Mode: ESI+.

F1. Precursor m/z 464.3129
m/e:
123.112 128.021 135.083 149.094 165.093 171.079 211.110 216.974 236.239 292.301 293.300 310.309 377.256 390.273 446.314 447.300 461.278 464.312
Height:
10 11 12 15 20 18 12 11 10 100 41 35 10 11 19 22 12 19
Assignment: Ion formula probably C23H47NO6P+. Eluted at 3.9 min.

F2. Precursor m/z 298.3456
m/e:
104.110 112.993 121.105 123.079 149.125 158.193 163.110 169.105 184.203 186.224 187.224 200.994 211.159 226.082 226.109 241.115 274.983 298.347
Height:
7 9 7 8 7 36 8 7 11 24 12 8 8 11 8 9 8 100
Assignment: The ion is C20H44N+. A better scan would help confirm this. Eluted at 3.9 min.

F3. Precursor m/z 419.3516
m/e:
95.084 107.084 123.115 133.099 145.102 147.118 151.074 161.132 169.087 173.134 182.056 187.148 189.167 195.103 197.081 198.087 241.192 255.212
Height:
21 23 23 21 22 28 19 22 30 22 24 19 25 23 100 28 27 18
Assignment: Ion formula probably C27H47O3+. Some main peaks are unassigned, so the spectrum may be mixed. Eluted at 4.1 min.

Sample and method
Source: Mus musculus
Acquired on: impact
Run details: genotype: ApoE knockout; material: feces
Title: ApoE-Knockout Mice Hypoxia Antibiotics
